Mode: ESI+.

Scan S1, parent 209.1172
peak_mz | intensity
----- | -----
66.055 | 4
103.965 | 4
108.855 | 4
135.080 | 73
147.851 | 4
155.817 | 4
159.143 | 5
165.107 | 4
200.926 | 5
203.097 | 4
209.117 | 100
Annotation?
Best ion formula, uncertain: C12H17O3+. It comes off at 23.7 min. Energy setting: 23.
Peak formulas, by exact mass: 209.117 C12H17O3+ precursor; 135.080 C9H11O+

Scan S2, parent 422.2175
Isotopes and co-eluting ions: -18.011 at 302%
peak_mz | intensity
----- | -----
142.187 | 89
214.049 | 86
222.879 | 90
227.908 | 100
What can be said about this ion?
Best ion formula, uncertain: C22H32NO7+. Another ion of the same compound would help confirm this. Much of the strong signal is not assigned to this ion. It comes off at 24.0 min. Energy setting: 23.

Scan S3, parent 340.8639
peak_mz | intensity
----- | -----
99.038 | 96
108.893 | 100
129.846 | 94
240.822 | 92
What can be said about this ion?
Reads as inorganic or metal-containing ion. The spectrum may be mixed. It comes off at 24.1 min. Energy setting: 23.

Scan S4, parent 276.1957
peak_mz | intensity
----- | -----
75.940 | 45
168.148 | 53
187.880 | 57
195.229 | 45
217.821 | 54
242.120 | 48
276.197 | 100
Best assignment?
Best ion formula, uncertain: C17H26NO2+. Much of the strong signal is not assigned to this ion. It comes off at 25.4 min. Energy setting: 23.

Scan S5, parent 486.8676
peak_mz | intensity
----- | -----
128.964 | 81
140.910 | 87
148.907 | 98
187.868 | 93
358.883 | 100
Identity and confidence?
Reads as inorganic or metal-containing ion. It comes off at 25.2 min. Energy setting: 23.

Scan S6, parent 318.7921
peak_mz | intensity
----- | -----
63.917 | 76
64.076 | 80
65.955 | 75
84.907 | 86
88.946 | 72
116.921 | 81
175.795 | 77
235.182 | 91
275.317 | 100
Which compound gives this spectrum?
Reads as inorganic or metal-containing ion. It comes off at 23.4 min. Energy setting: 23.

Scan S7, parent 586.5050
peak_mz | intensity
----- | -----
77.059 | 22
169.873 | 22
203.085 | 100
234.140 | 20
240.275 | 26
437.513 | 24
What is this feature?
Tentative formulas, best first: C34H68NO6+ (43% of fragment height). It comes off at 25.3 min. Energy setting: 23.

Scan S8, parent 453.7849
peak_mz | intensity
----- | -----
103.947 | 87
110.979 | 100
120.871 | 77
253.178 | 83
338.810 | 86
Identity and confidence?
Reads as inorganic or metal-containing ion. It comes off at 24.5 min. Energy setting: 23.

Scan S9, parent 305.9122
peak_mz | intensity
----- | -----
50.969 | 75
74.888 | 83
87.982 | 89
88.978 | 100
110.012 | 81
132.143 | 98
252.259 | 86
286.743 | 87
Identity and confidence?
Reads as inorganic or metal-containing ion. It comes off at 25.5 min. Energy setting: 23.

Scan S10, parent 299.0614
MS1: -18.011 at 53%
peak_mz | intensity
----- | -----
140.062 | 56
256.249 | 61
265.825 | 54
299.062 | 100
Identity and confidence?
Best ion formula, uncertain: C12H16N2O3PS+. It comes off at 24.7 min. Energy setting: 23.

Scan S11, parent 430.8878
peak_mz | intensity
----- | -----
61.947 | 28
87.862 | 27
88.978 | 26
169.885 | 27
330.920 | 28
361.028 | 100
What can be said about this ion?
Reads as inorganic or metal-containing ion. It comes off at 25.7 min. Energy setting: 23.

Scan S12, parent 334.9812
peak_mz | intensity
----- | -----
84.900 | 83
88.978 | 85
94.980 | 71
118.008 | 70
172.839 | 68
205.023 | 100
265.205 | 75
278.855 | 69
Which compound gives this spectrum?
Reads as inorganic or metal-containing ion. It comes off at 25.6 min. Energy setting: 23.

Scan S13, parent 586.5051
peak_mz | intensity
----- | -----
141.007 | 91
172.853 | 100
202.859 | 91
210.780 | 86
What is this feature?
Reads as inorganic or metal-containing ion. It comes off at 24.2 min. Energy setting: 23.

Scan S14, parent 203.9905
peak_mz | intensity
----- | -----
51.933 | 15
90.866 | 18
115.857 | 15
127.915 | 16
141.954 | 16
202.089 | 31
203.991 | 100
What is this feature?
Reads as inorganic or metal-containing ion. It comes off at 24.7 min. Energy setting: 23.

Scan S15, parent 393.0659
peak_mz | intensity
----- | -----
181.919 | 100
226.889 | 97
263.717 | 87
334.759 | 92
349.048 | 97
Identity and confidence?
Reads as inorganic or metal-containing ion. It comes off at 23.3 min. Energy setting: 23.

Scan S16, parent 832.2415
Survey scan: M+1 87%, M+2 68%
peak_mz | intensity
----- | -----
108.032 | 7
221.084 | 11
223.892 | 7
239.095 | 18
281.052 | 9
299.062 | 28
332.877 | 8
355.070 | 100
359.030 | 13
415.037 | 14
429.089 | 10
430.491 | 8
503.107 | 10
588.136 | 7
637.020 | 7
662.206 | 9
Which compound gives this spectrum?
Reads as siloxane background ion. It comes off at 23.3 min. Energy setting: 23.

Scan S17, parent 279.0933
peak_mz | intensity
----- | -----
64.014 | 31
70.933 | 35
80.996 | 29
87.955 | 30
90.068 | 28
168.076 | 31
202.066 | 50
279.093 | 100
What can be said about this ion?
Best ion formula, uncertain: C18H16OP+. A better scan would help confirm this. Much of the strong signal is not assigned to this ion. It comes off at 24.7 min. Energy setting: 23.

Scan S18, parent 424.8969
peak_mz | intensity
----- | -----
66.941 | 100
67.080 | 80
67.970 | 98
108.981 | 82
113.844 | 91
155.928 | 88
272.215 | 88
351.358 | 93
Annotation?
Reads as inorganic or metal-containing ion. The spectrum may be mixed. It comes off at 24.3 min. Energy setting: 23.

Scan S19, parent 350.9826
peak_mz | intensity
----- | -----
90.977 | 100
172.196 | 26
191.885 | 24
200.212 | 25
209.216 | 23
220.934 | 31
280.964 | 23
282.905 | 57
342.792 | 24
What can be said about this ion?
Reads as inorganic or metal-containing ion. The spectrum may be mixed. It comes off at 24.5 min. Energy setting: 23.

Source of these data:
Organism or sample type: Homo sapiens
Instrument: Thermo Orbitrap Exploris 240
Study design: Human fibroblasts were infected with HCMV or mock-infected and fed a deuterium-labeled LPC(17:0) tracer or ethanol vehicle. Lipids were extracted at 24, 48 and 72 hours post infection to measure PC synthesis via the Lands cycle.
Time: 72 hours post infection
Strain: HFF-hTERT fibroblasts
Material: cultured fibroblast cells
Treatment: mock infection
Title: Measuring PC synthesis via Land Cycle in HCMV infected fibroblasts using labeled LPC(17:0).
